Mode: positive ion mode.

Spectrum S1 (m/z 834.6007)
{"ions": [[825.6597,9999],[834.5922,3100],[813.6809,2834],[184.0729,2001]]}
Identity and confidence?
Tentative composition C48H85NO8P+. Much of the strong signal is not assigned to this ion. Retention time: 7.9 min.

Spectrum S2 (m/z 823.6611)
{"ions": [[823.6621,9999,"C46H93N2NaO6P+ (precursor)"],[764.5904,2038,"C43H84NNaO6P+ loss of C3H9N"],[801.6808,1977],[640.5981,974],[184.0731,710]]}
Which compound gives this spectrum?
Likely formula C46H93N2O6P ([M+Na]+, ion C46H93N2NaO6P+). Retention time: 8.3 min.

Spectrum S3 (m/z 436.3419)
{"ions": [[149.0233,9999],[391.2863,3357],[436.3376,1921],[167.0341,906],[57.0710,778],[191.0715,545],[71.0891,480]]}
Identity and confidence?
Neutral losses: C2H7N to 391.2863. Fragments with one fitting formula: 57.0710 C4H9+. No confident formula. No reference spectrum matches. Retention time: 8.3 min.

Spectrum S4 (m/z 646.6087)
{"ions": [[589.5260,9999],[628.5988,9403,"C42H78NO2+ loss of H2O"],[262.2515,3405,"C18H32N+"],[646.6086,2842,"C42H80NO3+ (precursor)"],[264.2671,1756,"C18H34N+"],[589.4550,1388],[610.5865,870,"C42H76NO+ loss of 2 H2O"],[413.2643,765],[280.2623,532,"C18H34NO+"]]}
What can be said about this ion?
Ion formula C42H80NO3+; adduct and structure open. Retention time: 8.2 min.

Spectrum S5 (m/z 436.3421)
{"ions": [[149.0223,9999,"C8H5O3+"],[391.2775,3037],[436.3382,2805,"C26H46NO4+ (precursor)"],[279.1563,2096,"C16H23O4+"],[167.0335,1736,"C8H7O4+"],[191.0697,1000,"C11H11O3+"],[71.0865,411,"C5H11+"]]}
What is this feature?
Likely formula C26H42O4 ([M+NH4]+, ion C26H46NO4+). Class: Benzene and substituted derivatives. Retention time: 7.8 min.
Candidates for C26H42O4 [M+NH4]+, with the chance of each: Dinonyl phthalate, CCCCCCCCCOC(=O)c1ccccc1C(=O)OCCCCCCCCC, p=11%; Octyl decyl phthalate, CCCCCCCCCCOC(=O)c1ccccc1C(=O)OCCCCCCCC, p=5%; 1-O-heptyl 2-O-undecyl benzene-1,2-dicarboxylate, CCCCCCCCCCCOC(=O)c1ccccc1C(=O)OCCCCCCC, p=4%; bis(2-ethylheptyl) benzene-1,2-dicarboxylate, CCCCCC(CC)COC(=O)c1ccccc1C(=O)OCC(CC)CCCCC, p=3%; something else, p=77%

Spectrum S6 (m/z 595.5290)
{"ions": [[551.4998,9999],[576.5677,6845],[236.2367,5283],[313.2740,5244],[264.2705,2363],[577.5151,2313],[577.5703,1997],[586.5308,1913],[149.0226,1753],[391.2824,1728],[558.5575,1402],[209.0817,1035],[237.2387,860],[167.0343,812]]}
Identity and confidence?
Tentative composition C37H71O5+. Retention time: 8.1 min.

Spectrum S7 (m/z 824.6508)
{"ions": [[824.6500,9999,"C48H91NO7P+ (precursor)"],[184.0739,7494,"C5H15NO4P+"],[813.6810,5615],[795.6718,301]]}
Identity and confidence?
Likely formula C48H90NO7P ([M+H]+, ion C48H91NO7P+). Class: Glycerophospholipids. Retention time: 8.1 min.

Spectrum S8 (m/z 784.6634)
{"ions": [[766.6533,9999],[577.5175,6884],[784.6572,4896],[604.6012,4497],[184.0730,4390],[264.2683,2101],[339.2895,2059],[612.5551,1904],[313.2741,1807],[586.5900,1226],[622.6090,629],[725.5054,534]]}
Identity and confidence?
Neutral losses: H2O to 766.6533, C6H12O6 to 604.6012. No confident formula. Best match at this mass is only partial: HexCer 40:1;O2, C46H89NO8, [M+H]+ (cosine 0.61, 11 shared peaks). Retention time: 8.0 min.

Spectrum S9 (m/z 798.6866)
{"ions": [[780.6666,9999,"C47H90NO7+ loss of H2O"],[628.5980,8223],[618.6147,4651,"C41H80NO2+"],[264.2676,3849,"C18H34N+"],[589.5275,3231],[184.0717,2779],[646.6091,2230,"C42H80NO3+"],[262.2519,1684,"C18H32N+"],[391.2817,1451,"C24H39O4+"],[600.6034,1298,"C41H78NO+"],[610.5882,840],[646.5353,735],[636.6252,688,"C41H82NO3+"],[282.2771,448,"C18H36NO+"]]}
Which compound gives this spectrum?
Likely the lipid HexCer 41:1;O2 (C47H91NO8, [M+H]+). A better scan would help confirm this. Retention time: 8.2 min.

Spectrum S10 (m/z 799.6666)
{"ions": [[799.6624,9999,"C46H92N2O6P+ (precursor)"],[184.0733,3393,"C5H15NO4P+"],[773.6489,1075,"C44H90N2O6P+ loss of C2H2"]]}
Which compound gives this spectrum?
Likely formula C46H91N2O6P ([M+H]+, ion C46H92N2O6P+). Class: Sphingolipids. Retention time: 7.7 min.

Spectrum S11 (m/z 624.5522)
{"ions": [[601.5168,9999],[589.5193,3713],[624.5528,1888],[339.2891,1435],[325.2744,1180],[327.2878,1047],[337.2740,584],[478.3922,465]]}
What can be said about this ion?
Tentative composition C38H74NO5+. Much of the strong signal is not assigned to this ion. Retention time: 7.8 min.

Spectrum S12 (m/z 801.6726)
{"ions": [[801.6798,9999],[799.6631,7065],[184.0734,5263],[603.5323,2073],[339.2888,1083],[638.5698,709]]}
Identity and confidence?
Likely the lipid SM 41:2;O2 (C46H91N2O6P, [M+H]+). The selected precursor is its M+2 isotope peak. Retention time: 8.1 min.

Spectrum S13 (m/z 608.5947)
{"ions": [[590.5840,9999,"C39H76NO2+ loss of H2O"],[236.2366,4953,"C16H30N+"],[149.0221,4113],[436.3395,2883],[391.2834,2602],[608.5921,2450,"C39H78NO3+ (precursor)"],[250.2515,1980,"C17H32N+"],[254.2489,869,"C16H32NO+"],[167.0326,657],[279.1609,629],[224.2367,522,"C15H30N+"],[209.0774,491],[264.2685,402,"C18H34N+"]]}
Identity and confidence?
Tentatively the lipid Cer 39:1;O2 (C39H77NO3, [M+H]+). A better scan would help confirm this. Retention time: 8.3 min.

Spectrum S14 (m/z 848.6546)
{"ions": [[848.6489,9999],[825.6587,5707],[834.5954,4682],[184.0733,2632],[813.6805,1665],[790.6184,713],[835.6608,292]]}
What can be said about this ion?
Tentative composition C50H91NO7P+. Retention time: 7.9 min.

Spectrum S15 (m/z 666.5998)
{"ions": [[590.5836,9999,"C39H76NO2+ loss of C2H4O3"],[628.5514,8876],[411.3468,4753,"C25H47O4+"],[236.2368,3249,"C16H30N+"],[439.3779,3110,"C27H51O4+"],[383.3138,2820,"C23H43O4+"],[467.4073,2622,"C29H55O4+"],[608.5998,2292,"C39H78NO3+ loss of C2H2O2"],[631.5610,2248,"C41H75O4+ loss of H2O + NH3"],[593.5427,2185],[355.2828,2175,"C21H39O4+"],[391.2815,1459],[572.5737,1399,"C39H74NO+ loss of C2H6O4"],[436.3416,1230]]}
Annotation?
Tentative composition C41H80NO5+. Retention time: 8.3 min.

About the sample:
Run type: pooled QC
Study: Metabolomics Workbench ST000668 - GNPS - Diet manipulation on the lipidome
Tags: Metabolomics Workbench, ST000668, MS analysis
